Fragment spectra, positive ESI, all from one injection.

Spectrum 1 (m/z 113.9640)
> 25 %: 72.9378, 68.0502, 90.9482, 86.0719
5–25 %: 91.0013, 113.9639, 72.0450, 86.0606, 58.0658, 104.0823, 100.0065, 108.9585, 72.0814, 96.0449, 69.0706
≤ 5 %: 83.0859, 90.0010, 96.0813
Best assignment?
Reads as iron adduct ion (FeC2H4NO+). Observed at 7.3 min.

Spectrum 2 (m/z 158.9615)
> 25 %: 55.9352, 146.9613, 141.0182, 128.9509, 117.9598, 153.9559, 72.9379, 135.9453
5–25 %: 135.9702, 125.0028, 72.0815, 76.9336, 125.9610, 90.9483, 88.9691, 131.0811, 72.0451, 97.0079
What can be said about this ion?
Reads as iron adduct ion (FeC3H5NO3+). Observed at 7.4 min.

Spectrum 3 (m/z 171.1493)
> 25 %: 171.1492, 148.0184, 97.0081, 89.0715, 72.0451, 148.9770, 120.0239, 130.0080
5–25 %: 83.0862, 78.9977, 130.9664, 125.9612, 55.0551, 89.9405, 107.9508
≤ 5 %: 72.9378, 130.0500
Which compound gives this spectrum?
Assigned ions: 89.0715 C3H9N2O+, 83.0862 C6H11+, 72.0451 C3H6NO+, 55.0551 C4H7+. C9H19N2O+; most likely C9H18N2O as [M+H]+. No structure assigned. Much of the strong signal is not assigned to this ion. Observed at 7.3 min.

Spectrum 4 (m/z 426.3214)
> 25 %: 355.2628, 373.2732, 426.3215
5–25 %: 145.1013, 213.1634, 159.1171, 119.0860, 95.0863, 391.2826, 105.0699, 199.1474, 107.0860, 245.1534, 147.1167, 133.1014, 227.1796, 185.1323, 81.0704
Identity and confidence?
Main product ions: 159.1171 C12H15+, 145.1013 C11H13+, 119.0860 C9H11+, 95.0863 C7H11+. [M+NH4]+ of C24H40O5; best candidate, uncertain: cholic acid, CC(CCC(=O)O)C1CCC2C3C(O)CC4CC(O)CCC4(C)C3CC(O)C12C. Observed at 7.4 min.

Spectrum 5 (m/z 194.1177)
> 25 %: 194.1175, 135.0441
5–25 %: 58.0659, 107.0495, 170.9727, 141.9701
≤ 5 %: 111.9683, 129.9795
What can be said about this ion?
Precursor loses C3H9N to 135.0441. Tentative composition C11H16NO2+. The call may need more than this one scan. Observed at 7.4 min.
Candidates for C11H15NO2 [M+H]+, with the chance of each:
  Butyl 4-aminobenzoate, CCCCOC(=O)c1ccc(N)cc1, p=19%
  other, p=81%

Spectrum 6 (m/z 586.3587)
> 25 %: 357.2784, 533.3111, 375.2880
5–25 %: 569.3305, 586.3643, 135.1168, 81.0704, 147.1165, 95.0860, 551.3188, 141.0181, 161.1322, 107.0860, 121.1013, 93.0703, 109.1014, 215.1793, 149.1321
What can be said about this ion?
Peaks explained: 147.1165 C11H15+, 135.1168 C10H15+, 81.0704 C6H9+. The ion is C30H52NO10+. Observed at 7.2 min.

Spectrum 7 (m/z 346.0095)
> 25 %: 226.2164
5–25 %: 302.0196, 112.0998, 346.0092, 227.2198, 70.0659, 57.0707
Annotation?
Reads as iron adduct ion (FeC10H14N2O8+). A better scan would help confirm this. Observed at 7.2 min.

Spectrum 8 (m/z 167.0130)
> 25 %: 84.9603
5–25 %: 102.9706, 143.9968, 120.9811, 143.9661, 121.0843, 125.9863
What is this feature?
Reads as inorganic or metal-containing ion. Observed at 7.3 min.

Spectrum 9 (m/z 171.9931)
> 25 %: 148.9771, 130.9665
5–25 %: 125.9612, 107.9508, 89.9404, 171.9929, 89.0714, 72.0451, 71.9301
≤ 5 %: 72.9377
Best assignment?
Reads as inorganic or metal-containing ion. Observed at 7.3 min.

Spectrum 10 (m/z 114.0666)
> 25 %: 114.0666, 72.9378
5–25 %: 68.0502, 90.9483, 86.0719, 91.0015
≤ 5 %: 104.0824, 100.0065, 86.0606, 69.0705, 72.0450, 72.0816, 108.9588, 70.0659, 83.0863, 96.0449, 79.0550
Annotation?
Precursor loses CO to 86.0719. Tentative composition C4H8N3O+. The call may need more than this one scan. Observed at 7.4 min.

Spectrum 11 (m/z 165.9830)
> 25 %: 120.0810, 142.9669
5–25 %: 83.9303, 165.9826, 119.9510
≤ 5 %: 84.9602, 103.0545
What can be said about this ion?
Reads as chromium adduct ion (CrC4H6N2O2+). Observed at 7.3 min.

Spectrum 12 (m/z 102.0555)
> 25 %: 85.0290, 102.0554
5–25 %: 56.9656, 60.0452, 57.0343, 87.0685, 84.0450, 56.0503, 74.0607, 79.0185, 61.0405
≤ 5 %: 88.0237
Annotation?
Precursor loses NH3 to 85.0290, C2H2O to 60.0452, CH3NO to 57.0343. Assigned ions: 85.0290 C4H5O2+, 84.0450 C4H6NO+, 60.0452 C2H6NO+, 57.0343 C3H5O+. C4H8NO2+; most likely C4H7NO2 as [M+H]+. No structure assigned. Observed at 7.2 min.
Candidates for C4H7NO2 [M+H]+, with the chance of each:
  Acetoacetamide, CC(=O)CC(N)=O, p=27%
  other, p=73%

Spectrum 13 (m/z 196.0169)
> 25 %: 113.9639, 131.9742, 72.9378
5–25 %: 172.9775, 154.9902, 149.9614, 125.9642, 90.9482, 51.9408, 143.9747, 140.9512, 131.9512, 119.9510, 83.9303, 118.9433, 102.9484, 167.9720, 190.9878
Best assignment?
Reads as inorganic or metal-containing ion. Observed at 7.4 min.

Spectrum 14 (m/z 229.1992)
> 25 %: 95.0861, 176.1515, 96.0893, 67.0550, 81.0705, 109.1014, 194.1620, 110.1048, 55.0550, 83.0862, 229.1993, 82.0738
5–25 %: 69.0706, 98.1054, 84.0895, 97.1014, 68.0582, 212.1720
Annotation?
Precursor loses H2O + NH3 to 194.1620. The ion is C13H26NO2+. The selected precursor is its M+1 isotope peak. Observed at 7.3 min.

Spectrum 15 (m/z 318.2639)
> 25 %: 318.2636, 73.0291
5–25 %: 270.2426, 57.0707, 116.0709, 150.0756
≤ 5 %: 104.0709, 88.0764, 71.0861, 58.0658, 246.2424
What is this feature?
Fragment formulas: 116.0709 C5H10NO2+, 104.0709 C4H10NO2+, 73.0291 C3H5O2+, 57.0707 C4H9+. Tentative composition C17H36NO4+. Observed at 7.4 min.

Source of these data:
Organism or sample type: Homo sapiens
Study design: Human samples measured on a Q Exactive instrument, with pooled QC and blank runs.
Method: Q Exactive
Study: data grenoble-08-06-2020-blabla
Repository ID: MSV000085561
